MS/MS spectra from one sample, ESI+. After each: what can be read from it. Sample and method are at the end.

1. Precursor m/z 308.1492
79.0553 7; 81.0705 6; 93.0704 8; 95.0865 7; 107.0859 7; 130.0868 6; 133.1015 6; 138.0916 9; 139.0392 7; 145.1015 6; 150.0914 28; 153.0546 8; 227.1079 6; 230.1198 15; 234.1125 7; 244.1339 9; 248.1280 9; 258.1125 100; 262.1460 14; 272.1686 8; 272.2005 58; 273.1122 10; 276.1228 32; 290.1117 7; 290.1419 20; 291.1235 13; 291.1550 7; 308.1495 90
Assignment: Ion C16H22NO5+, likely [M+H]+ of C16H21NO5; structure open. Confidence 0.84. Eluted at 342 s.
Peak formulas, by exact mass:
- m/z 79.0553 C6H7+
- m/z 81.0705 C6H9+
- m/z 93.0704 C7H9+
- m/z 95.0865 C7H11+
- m/z 107.0859 C8H11+
- m/z 130.0868 C6H12NO2+
- m/z 133.1015 C10H13+
- m/z 138.0916 C8H12NO+
- m/z 139.0392 C7H7O3+
- m/z 145.1015 C11H13+
- m/z 150.0914 C9H12NO+
- m/z 153.0546 C8H9O3+
- m/z 227.1079 C15H15O2+ loss of CH7NO3
- m/z 234.1125 C13H16NO3+ loss of C3H6O2
- m/z 244.1339 C15H18NO2+ loss of CH2O2 + H2O
- m/z 248.1280 C14H18NO3+ loss of C2H4O2
- m/z 258.1125 C15H16NO3+ loss of CH6O2
- m/z 273.1122 C16H17O4+ loss of H2O + NH3
- m/z 291.1235 C16H19O5+ loss of NH3
- m/z 308.1495 C16H22NO5+ (precursor)

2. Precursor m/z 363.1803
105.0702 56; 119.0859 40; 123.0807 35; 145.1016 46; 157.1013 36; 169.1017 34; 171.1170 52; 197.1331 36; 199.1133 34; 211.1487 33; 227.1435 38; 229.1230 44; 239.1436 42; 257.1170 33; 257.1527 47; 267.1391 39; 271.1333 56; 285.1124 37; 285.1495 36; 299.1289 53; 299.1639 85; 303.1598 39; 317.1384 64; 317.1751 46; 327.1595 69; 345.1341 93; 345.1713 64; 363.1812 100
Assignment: Ion C20H27O6+, likely [M+H]+ of C20H26O6; structure open. Confidence 0.87. Eluted at 350 s.
Peak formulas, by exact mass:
- m/z 105.0702 C8H9+
- m/z 119.0859 C9H11+
- m/z 123.0807 C8H11O+
- m/z 145.1016 C11H13+
- m/z 157.1013 C12H13+
- m/z 169.1017 C13H13+
- m/z 171.1170 C13H15+
- m/z 197.1331 C15H17+
- m/z 199.1133 C14H15O+
- m/z 211.1487 C16H19+
- m/z 227.1435 C16H19O+
- m/z 229.1230 C15H17O2+
- m/z 239.1436 C17H19O+
- m/z 267.1391 C18H19O2+ loss of C2H8O4
- m/z 271.1333 C17H19O3+ loss of C3H8O3
- m/z 285.1124 C17H17O4+ loss of C3H10O2
- m/z 285.1495 C18H21O3+ loss of C2H6O3
- m/z 299.1289 C18H19O4+ loss of C2H8O2
- m/z 303.1598 C18H23O4+ loss of C2H4O2
- m/z 317.1384 C18H21O5+ loss of C2H6O
- m/z 317.1751 C19H25O4+ loss of CH2O2
- m/z 327.1595 C20H23O4+ loss of 2 H2O
- m/z 345.1713 C20H25O5+ loss of H2O
- m/z 363.1812 C20H27O6+ (precursor)

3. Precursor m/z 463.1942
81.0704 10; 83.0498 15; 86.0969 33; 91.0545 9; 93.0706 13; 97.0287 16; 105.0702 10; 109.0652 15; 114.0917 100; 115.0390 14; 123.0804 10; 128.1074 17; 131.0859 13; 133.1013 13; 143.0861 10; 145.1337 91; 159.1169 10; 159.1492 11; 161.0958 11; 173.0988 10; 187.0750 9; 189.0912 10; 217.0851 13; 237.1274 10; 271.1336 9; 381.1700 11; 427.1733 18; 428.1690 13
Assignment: Mass differences fit 2 H2O to 427.1733. Low-mass fragments fit 159.1169 C12H15+, 145.1337 C7H17N2O+, 143.0861 C11H11+, 133.1013 C10H13+, 131.0859 C10H11+, 128.1074 C7H14NO+, 115.0390 C5H7O3+, 114.0917 C6H12NO+, 109.0652 C7H9O+, 105.0702 C8H9+, 97.0287 C5H5O2+, 93.0706 C7H9+, 91.0545 C7H7+, 86.0969 C5H12N+, 83.0498 C5H7O+, 81.0704 C6H9+. Often a marker: 86.0969 (leucine or isoleucine immonium); isomers are possible. No confident formula. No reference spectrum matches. Eluted at 358 s.

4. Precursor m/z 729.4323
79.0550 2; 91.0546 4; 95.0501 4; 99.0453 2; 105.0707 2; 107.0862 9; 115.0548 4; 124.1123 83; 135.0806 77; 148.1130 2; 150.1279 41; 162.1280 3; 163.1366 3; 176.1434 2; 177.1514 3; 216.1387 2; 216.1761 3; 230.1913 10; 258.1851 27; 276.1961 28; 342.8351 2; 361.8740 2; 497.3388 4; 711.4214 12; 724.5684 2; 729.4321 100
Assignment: Best ion formula, uncertain: C40H61N2O10+. Confidence 0.56. Eluted at 367 s.
Peak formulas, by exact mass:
- m/z 91.0546 C7H7+
- m/z 95.0501 C6H7O+
- m/z 107.0862 C8H11+
- m/z 115.0548 C9H7+
- m/z 124.1123 C8H14N+
- m/z 135.0806 C9H11O+
- m/z 150.1279 C10H16N+
- m/z 162.1280 C11H16N+
- m/z 230.1913 C16H24N+
- m/z 276.1961 C17H26NO2+
- m/z 497.3388 C30H45N2O4+
- m/z 711.4214 C40H59N2O9+ loss of H2O
- m/z 729.4321 C40H61N2O10+ (precursor)

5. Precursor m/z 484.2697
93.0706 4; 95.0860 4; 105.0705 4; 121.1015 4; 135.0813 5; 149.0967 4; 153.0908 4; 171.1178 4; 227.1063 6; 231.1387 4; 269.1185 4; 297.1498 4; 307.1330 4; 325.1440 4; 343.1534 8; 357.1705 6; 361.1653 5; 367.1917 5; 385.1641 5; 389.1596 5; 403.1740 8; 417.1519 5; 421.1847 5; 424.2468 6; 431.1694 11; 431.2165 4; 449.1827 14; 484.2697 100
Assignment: Low-mass fragments fit 171.1178 C13H15+, 149.0967 C10H13O+, 135.0813 C9H11O+, 121.1015 C9H13+, 105.0705 C8H9+, 95.0860 C7H11+, 93.0706 C7H9+. No confident formula. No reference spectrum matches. Eluted at 374 s.

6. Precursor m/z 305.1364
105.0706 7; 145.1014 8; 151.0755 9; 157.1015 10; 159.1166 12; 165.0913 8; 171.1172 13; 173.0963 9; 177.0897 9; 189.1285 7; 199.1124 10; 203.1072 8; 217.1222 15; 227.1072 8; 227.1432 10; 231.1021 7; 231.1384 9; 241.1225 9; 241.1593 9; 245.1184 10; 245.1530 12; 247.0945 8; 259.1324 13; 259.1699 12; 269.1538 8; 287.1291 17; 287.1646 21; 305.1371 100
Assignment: Best ion formula, uncertain: C15H22NaO5+. Confidence 0.72. Eluted at 394 s.
Peak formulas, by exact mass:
- m/z 105.0706 C8H9+
- m/z 145.1014 C11H13+
- m/z 151.0755 C9H11O2+
- m/z 157.1015 C12H13+
- m/z 159.1166 C12H15+
- m/z 165.0913 C10H13O2+
- m/z 171.1172 C13H15+
- m/z 173.0963 C12H13O+
- m/z 177.0897 C9H14NaO2+
- m/z 189.1285 C13H17O+
- m/z 199.1124 C14H15O+
- m/z 203.1072 C13H15O2+
- m/z 217.1222 C14H17O2+ loss of CH5NaO3
- m/z 227.1072 C15H15O2+ loss of H7NaO3
- m/z 231.1021 C14H15O3+ loss of CH7NaO2
- m/z 231.1384 C15H19O2+ loss of H3NaO3
- m/z 245.1184 C15H17O3+ loss of H5NaO2
- m/z 247.0945 C12H16NaO4+ loss of C3H6O
- m/z 305.1371 C15H22NaO5+ (precursor)

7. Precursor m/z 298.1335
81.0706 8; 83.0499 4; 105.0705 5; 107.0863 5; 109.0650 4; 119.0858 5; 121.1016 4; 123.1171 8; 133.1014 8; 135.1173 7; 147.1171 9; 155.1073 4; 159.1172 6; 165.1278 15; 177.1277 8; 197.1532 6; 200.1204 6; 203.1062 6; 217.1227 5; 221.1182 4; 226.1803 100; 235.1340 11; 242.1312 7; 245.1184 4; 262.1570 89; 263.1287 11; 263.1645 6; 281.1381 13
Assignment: Mass differences fit HCl to 262.1570. Low-mass fragments fit 165.1278 C11H17O+, 159.1172 C12H15+, 147.1171 C11H15+, 135.1173 C10H15+, 133.1014 C10H13+, 123.1171 C9H15+, 81.0706 C6H9+. No confident formula. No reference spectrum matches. Eluted at 399 s.

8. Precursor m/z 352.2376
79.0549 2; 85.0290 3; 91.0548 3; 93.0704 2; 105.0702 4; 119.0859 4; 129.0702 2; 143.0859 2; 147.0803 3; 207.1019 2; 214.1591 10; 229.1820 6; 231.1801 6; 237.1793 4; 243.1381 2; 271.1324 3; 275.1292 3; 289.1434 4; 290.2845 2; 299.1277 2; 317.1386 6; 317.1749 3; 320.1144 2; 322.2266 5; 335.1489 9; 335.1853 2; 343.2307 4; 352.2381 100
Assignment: Low-mass fragments fit 143.0859 C11H11+, 129.0702 C10H9+, 119.0859 C9H11+, 105.0702 C8H9+, 93.0704 C7H9+, 91.0548 C7H7+, 85.0290 C4H5O2+, 79.0549 C6H7+. Often a marker: 91.0548 (benzyl or tropylium); isomers are possible. No confident formula. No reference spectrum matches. Eluted at 407 s.

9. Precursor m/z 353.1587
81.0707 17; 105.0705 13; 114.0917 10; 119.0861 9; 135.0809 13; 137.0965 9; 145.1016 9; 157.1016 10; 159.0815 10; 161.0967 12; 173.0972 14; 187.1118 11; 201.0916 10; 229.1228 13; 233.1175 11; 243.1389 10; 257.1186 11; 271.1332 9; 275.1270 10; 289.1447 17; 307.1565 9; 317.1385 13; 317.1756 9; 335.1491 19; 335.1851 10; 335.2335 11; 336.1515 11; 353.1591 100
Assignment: Best ion formula, uncertain: C18H25O7+. Confidence 0.81. Eluted at 414 s.
Peak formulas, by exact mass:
- m/z 81.0707 C6H9+
- m/z 105.0705 C8H9+
- m/z 119.0861 C9H11+
- m/z 135.0809 C9H11O+
- m/z 137.0965 C9H13O+
- m/z 145.1016 C11H13+
- m/z 157.1016 C12H13+
- m/z 159.0815 C11H11O+
- m/z 161.0967 C11H13O+
- m/z 173.0972 C12H13O+
- m/z 187.1118 C13H15O+
- m/z 201.0916 C13H13O2+
- m/z 229.1228 C15H17O2+
- m/z 233.1175 C14H17O3+
- m/z 243.1389 C16H19O2+
- m/z 257.1186 C16H17O3+ loss of C2H8O4
- m/z 271.1332 C17H19O3+ loss of CH6O4
- m/z 289.1447 C17H21O4+ loss of CH2O2 + H2O
- m/z 317.1385 C18H21O5+ loss of 2 H2O
- m/z 335.1491 C18H23O6+ loss of H2O
- m/z 353.1591 C18H25O7+ (precursor)

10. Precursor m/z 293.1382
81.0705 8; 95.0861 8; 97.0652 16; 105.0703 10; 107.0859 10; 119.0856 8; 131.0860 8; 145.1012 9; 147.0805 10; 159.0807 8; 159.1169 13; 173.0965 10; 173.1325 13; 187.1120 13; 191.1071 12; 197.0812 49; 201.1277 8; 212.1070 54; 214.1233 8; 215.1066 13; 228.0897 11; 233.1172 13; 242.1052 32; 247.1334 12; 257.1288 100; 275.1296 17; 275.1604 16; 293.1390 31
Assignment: Composition C16H21O5+; not identified further. Eluted at 424 s.

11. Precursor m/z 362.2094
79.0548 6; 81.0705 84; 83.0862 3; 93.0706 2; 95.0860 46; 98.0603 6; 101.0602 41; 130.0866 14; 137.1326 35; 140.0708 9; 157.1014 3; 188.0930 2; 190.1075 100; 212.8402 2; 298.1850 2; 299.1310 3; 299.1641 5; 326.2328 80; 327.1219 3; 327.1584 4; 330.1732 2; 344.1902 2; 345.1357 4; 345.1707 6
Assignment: Mass differences fit HCl to 326.2328. Low-mass fragments fit 140.0708 C7H10NO2+, 137.1326 C10H17+, 130.0866 C6H12NO2+, 101.0602 C5H9O2+, 98.0603 C5H8NO+, 95.0860 C7H11+, 81.0705 C6H9+, 79.0548 C6H7+. No confident formula. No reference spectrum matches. Eluted at 432 s.

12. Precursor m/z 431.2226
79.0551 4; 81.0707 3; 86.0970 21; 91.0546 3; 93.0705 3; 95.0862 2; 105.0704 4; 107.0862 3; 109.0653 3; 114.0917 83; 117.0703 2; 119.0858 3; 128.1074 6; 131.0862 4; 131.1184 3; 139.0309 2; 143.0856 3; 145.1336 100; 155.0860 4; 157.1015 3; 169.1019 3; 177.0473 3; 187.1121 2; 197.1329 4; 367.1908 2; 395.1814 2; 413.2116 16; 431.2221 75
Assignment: Low-mass fragments fit 145.1336 C7H17N2O+, 128.1074 C7H14NO+, 114.0917 C6H12NO+, 86.0970 C5H12N+. Often a marker: 86.0970 (leucine or isoleucine immonium); isomers are possible. Tentative formulas, best first: C16H35N2O11+ (score 0.20, explains 90%). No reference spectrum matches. Eluted at 434 s.

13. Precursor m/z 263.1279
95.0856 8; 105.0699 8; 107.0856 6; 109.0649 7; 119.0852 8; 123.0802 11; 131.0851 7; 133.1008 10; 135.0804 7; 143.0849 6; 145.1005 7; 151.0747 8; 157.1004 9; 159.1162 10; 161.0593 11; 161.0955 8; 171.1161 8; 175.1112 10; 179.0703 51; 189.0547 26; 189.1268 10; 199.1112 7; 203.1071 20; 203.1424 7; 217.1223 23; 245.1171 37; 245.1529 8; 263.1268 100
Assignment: Mass differences fit H2O to 245.1171, CH2O2 to 217.1223, C2H4O2 to 203.1071, C5H8O4 to 131.0851. Tentative formulas, best first: C15H19O4+ (score 0.86, explains 37%). Under C15H19O4+: main product ions: 245.1171 C15H17O3+, 217.1223 C14H17O2+, 203.1071 C13H15O2+, 189.0547 C11H9O3+, 179.0703 C10H11O3+, 161.0593 C10H9O2+, 135.0804 C9H11O+, 133.1008 C10H13+, 131.0851 C10H11+, 123.0802 C8H11O+, 119.0852 C9H11+, 109.0649 C7H9O+, 107.0856 C8H11+, 105.0699 C8H9+, 95.0856 C7H11+. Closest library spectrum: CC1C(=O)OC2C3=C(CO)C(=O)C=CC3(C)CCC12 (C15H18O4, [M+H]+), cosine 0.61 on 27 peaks; too weak to name it. Eluted at 436 s.

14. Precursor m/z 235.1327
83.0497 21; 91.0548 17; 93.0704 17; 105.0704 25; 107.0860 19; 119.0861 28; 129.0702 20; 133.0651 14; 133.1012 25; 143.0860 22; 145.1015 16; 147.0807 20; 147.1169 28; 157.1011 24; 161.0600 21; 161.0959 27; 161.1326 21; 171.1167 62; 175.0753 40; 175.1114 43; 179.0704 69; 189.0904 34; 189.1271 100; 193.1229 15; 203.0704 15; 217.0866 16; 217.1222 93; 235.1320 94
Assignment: Mass differences fit H2O to 217.1222, CH2O2 to 189.1271, C4H8 to 179.0704, CH2O2 + H2O to 171.1167. Low-mass fragments fit 161.1326 C12H17+, 157.1011 C12H13+, 147.1169 C11H15+, 145.1015 C11H13+, 143.0860 C11H11+, 133.1012 C10H13+, 129.0702 C10H9+, 119.0861 C9H11+, 107.0860 C8H11+, 105.0704 C8H9+, 93.0704 C7H9+, 91.0548 C7H7+, 83.0497 C5H7O+. Often a marker: 91.0548 (benzyl or tropylium); isomers are possible. No confident formula. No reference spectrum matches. Eluted at 450 s.

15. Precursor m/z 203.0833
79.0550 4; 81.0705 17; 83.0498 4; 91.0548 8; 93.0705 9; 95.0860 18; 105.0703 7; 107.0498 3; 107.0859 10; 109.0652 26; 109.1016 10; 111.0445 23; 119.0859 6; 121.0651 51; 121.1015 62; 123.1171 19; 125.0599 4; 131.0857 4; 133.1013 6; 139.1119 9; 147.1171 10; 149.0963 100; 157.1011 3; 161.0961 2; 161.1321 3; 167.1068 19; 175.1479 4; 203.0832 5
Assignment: Mass differences fit HCl to 167.1068, HPO3 to 123.1171. Low-mass fragments fit 139.1119 C9H15O+, 123.1171 C9H15+, 121.1015 C9H13+, 121.0651 C8H9O+, 119.0859 C9H11+, 111.0445 C6H7O2+, 109.1016 C8H13+, 109.0652 C7H9O+, 107.0859 C8H11+, 105.0703 C8H9+, 95.0860 C7H11+, 93.0705 C7H9+, 91.0548 C7H7+, 81.0705 C6H9+. Tentative formulas, best first: C10H16ClO2+ (score 0.26, explains 96%). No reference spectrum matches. Eluted at 473 s.

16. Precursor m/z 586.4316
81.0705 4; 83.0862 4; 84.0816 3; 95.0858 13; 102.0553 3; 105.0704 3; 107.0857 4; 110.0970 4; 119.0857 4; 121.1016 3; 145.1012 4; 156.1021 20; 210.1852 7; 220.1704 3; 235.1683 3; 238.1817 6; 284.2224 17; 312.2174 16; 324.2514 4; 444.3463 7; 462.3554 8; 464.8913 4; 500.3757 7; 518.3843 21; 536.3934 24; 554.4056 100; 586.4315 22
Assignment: Ion C32H60NO8+, likely [M+H]+ of C32H59NO8; structure open. Confidence 0.84. Eluted at 477 s.
Peak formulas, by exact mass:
- m/z 95.0858 C7H11+
- m/z 107.0857 C8H11+
- m/z 110.0970 C7H12N+
- m/z 119.0857 C9H11+
- m/z 156.1021 C8H14NO2+
- m/z 210.1852 C13H24NO+
- m/z 238.1817 C14H24NO2+
- m/z 284.2224 C16H30NO3+
- m/z 312.2174 C17H30NO4+
- m/z 500.3757 C31H50NO4+ loss of CH10O4
- m/z 518.3843 C31H52NO5+ loss of CH8O3
- m/z 554.4056 C31H56NO7+ loss of CH4O
- m/z 586.4315 C32H60NO8+ (precursor)

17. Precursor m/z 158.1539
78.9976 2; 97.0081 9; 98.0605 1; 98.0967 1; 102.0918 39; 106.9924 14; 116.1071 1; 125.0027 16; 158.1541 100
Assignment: Ion C9H20NO+, likely [M+H]+ of C9H19NO; structure open. Confidence 0.83. Eluted at 491 s.
Peak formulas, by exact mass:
- m/z 102.0918 C5H12NO+ loss of C4H8
- m/z 158.1541 C9H20NO+ (precursor)

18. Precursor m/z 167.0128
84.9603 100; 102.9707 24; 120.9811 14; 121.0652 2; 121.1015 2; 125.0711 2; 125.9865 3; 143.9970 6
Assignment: Reads as inorganic or metal-containing ion. Confidence 0.80. Eluted at 528 s.

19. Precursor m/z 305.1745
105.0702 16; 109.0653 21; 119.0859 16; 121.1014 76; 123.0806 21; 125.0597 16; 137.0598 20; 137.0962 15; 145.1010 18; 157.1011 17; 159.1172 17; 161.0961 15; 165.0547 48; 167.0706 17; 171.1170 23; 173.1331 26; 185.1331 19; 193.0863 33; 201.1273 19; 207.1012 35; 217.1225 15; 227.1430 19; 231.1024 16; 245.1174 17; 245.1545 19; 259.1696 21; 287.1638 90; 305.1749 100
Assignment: Composition C18H25O4+; not identified further. Confidence 1.00. Eluted at 546 s.
Peak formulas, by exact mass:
- m/z 105.0702 C8H9+
- m/z 109.0653 C7H9O+
- m/z 119.0859 C9H11+
- m/z 121.1014 C9H13+
- m/z 123.0806 C8H11O+
- m/z 125.0597 C7H9O2+
- m/z 137.0598 C8H9O2+
- m/z 137.0962 C9H13O+
- m/z 145.1010 C11H13+
- m/z 157.1011 C12H13+
- m/z 159.1172 C12H15+
- m/z 161.0961 C11H13O+
- m/z 165.0547 C9H9O3+
- m/z 167.0706 C9H11O3+
- m/z 171.1170 C13H15+
- m/z 173.1331 C13H17+
- m/z 185.1331 C14H17+
- m/z 193.0863 C11H13O3+
- m/z 201.1273 C14H17O+
- m/z 217.1225 C14H17O2+ loss of C4H8O2
- m/z 227.1430 C16H19O+ loss of C2H6O3
- m/z 231.1024 C14H15O3+ loss of C4H10O
- m/z 245.1174 C15H17O3+ loss of C3H8O
- m/z 245.1545 C16H21O2+ loss of C2H4O2
- m/z 259.1696 C17H23O2+ loss of CH2O2
- m/z 305.1749 C18H25O4+ (precursor)

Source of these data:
Source given for the study: environmental samples
MS platform: Q Exactive
Preparation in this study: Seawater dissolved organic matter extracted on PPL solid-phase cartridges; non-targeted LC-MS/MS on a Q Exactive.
Sample: extract: PPL solid-phase extraction; material: seawater dissolved organic matter, PPL extract; setting: California Current Ecosystem, summer 2019
Title: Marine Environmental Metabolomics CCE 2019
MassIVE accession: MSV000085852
